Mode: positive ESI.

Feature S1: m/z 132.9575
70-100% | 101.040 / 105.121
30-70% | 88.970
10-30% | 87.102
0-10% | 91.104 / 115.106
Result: Likely inorganic or metal-containing ion. This scan alone may not settle the call. Elutes at 10.5 min.

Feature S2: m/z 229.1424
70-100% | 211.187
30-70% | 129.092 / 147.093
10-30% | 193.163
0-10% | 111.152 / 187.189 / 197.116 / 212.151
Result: Tentative composition C12H21O4+. This scan alone may not settle the call. Much of the strong signal is not assigned to this ion. Elutes at 10.5 min.

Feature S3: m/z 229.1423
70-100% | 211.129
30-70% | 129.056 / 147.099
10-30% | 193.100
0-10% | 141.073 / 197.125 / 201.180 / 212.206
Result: Tentative composition C12H21O4+. This scan alone may not settle the call. Elutes at 10.5 min.

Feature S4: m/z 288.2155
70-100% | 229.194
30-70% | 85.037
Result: Tentative composition C15H30NO4+. This scan alone may not settle the call. Much of the strong signal is not assigned to this ion. Elutes at 10.5 min.

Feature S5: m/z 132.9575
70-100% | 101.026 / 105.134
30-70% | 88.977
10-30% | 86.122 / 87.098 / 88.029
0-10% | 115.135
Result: Likely inorganic or metal-containing ion. This scan alone may not settle the call. Elutes at 10.5 min.

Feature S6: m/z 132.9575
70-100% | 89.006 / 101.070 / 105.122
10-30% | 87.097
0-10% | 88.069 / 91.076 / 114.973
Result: Likely inorganic or metal-containing ion. This scan alone may not settle the call. Elutes at 10.5 min.

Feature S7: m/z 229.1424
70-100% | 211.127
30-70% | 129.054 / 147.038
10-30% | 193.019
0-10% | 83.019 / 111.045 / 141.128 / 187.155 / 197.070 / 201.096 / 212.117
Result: Tentative composition C12H21O4+. This scan alone may not settle the call. Much of the strong signal is not assigned to this ion. Elutes at 10.5 min.

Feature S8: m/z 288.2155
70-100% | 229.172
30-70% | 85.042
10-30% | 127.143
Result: Tentative composition C15H30NO4+. This scan alone may not settle the call. Much of the strong signal is not assigned to this ion. Elutes at 10.5 min.

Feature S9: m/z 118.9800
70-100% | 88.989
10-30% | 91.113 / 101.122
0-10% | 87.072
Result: Likely inorganic or metal-containing ion. This scan alone may not settle the call. Elutes at 10.5 min.

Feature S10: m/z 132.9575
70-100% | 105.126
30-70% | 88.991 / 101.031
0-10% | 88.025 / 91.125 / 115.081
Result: Likely inorganic or metal-containing ion. This scan alone may not settle the call. Elutes at 10.5 min.

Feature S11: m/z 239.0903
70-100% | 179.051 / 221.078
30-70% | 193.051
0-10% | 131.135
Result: Tentative composition C12H15O5+. This scan alone may not settle the call. Elutes at 10.5 min.

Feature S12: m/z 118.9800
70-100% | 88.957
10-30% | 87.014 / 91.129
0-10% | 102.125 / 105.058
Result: Likely inorganic or metal-containing ion. This scan alone may not settle the call. Elutes at 10.5 min.

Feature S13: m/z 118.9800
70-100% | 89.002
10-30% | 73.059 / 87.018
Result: Likely inorganic or metal-containing ion. This scan alone may not settle the call. Elutes at 10.5 min.

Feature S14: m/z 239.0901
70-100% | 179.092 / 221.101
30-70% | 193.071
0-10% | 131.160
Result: Tentative composition C12H15O5+. This scan alone may not settle the call. Much of the strong signal is not assigned to this ion. Elutes at 10.5 min.

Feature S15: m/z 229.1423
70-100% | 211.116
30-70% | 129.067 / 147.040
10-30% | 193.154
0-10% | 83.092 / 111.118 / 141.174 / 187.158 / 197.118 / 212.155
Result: Tentative composition C12H21O4+. This scan alone may not settle the call. Much of the strong signal is not assigned to this ion. Elutes at 10.5 min.

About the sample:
MS platform: LTQ Orbitrap Velos (Thermo Scientific)
Run type: pooled QC
Project: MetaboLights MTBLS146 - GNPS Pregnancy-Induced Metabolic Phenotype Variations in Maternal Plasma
Keywords: Homo sapiens
